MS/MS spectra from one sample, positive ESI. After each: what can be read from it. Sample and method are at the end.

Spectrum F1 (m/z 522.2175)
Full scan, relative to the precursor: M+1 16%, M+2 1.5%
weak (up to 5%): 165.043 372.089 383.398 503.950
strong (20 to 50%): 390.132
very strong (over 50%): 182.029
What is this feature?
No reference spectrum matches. Ranked ion formulas (unconfirmed): C22H36NO13+ (score 0.67, explains 62%). Top candidate: [M+NH4]+ of C22H32O13. RT = 23.9 min Collision energy 35.

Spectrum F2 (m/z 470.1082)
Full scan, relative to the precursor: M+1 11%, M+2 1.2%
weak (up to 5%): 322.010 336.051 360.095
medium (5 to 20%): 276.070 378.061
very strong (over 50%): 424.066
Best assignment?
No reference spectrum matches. Ranked ion formulas (unconfirmed): C15H24N3O12S+ (score 0.12, explains 95%). Neutral losses: C2H6O to 424.066. RT = 21.6 min Collision energy 35.

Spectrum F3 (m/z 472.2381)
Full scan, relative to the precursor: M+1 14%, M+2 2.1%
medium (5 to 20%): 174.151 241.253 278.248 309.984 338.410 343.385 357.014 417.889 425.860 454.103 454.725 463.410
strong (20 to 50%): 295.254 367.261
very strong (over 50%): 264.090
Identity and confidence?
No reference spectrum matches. Ranked ion formulas (unconfirmed): C23H40NO5P2+ (score 0.11, explains 45%). RT = 24.4 min Collision energy 35.

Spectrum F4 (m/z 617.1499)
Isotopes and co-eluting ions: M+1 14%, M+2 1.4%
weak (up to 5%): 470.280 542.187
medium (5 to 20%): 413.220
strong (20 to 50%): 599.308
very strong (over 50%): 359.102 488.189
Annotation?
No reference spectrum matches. Ranked ion formulas (unconfirmed): C21H35N2O15P2+ (score 0.09, explains 74%). RT = 21.0 min Collision energy 35.

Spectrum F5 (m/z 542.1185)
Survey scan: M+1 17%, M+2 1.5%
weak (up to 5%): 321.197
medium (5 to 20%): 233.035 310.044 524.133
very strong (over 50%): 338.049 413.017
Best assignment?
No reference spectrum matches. Ranked ion formulas (unconfirmed): C28H20N3O9+ (score 0.08, explains 80%). RT = 25.2 min Collision energy 35.

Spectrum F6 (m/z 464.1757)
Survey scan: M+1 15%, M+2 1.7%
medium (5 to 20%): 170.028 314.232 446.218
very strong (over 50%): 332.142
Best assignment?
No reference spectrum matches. Ranked ion formulas (unconfirmed): C23H32NO5P2+ (score 0.10, explains 82%). RT = 23.5 min Collision energy 35.

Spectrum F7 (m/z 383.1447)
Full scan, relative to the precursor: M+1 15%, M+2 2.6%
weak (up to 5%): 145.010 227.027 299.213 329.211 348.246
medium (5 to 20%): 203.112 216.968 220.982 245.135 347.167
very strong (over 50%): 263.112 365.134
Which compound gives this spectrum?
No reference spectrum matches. No confident formula. Neutral losses: H2O to 365.134, HCl to 347.167. RT = 25.4 min Collision energy 35.

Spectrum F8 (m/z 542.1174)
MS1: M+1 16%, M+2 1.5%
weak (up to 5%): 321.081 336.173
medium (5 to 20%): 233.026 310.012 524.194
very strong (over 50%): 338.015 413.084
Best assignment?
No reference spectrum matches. Ranked ion formulas (unconfirmed): C23H25KN3O10+ (score 0.32, explains 86%). RT = 24.4 min Collision energy 35.

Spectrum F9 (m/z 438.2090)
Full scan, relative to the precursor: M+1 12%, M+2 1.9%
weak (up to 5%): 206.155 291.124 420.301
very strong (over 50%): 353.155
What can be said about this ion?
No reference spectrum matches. Ranked ion formulas (unconfirmed): C18H36N3O5S2+ (score 0.17, explains 81%); C17H32N3O10+ (score 0.10, explains 75%). RT = 24.6 min Collision energy 35.

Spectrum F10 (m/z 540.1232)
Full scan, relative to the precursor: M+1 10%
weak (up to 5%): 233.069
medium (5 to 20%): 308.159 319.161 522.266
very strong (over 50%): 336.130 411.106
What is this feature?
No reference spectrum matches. Ranked ion formulas (unconfirmed): C19H31N3O9PS2+ (score 0.25, explains 89%). RT = 25.3 min Collision energy 35.

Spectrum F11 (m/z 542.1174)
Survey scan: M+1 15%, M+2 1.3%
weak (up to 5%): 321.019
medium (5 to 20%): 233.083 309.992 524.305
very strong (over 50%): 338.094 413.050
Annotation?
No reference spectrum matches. Ranked ion formulas (unconfirmed): C26H21N3NaO9+ (score 0.11, explains 86%). RT = 24.4 min Collision energy 35.

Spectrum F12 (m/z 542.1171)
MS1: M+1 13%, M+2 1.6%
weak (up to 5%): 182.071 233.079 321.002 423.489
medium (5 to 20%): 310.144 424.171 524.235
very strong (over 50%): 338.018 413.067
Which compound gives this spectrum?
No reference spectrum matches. Ranked ion formulas (unconfirmed): C26H21N3NaO9+ (score 0.32, explains 74%); C23H25KN3O10+ (score 0.21, explains 77%). RT = 24.0 min Collision energy 35.

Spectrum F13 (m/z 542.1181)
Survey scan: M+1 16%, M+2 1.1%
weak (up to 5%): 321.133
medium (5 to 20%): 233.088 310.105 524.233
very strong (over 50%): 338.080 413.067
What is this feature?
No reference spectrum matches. Ranked ion formulas (unconfirmed): C18H29N3O12PS+ (score 0.21, explains 84%). RT = 25.3 min Collision energy 35.

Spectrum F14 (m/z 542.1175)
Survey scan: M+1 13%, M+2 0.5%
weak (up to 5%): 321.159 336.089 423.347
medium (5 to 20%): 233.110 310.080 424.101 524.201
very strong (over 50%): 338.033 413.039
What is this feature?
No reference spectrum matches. Ranked ion formulas (unconfirmed): C26H21N3NaO9+ (score 0.09, explains 86%). RT = 23.9 min Collision energy 35.

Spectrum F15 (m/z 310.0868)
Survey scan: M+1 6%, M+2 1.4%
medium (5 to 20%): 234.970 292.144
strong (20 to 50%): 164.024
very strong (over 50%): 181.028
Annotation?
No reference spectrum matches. Ranked ion formulas (unconfirmed): C13H16N3O4S+ (score 0.10, explains 56%). RT = 20.7 min Collision energy 35.

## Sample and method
Listed for the study as a whole: Petroselinum crispum, blank sample
Acquired on: LTQ-FT (Thermo Fisher Scientific)
Sample: cultivar: Paramount; tissue: shoot; treatment: cultivation shelf grown, 34S labeled
Title: LC-MS analysis of parsley
Repository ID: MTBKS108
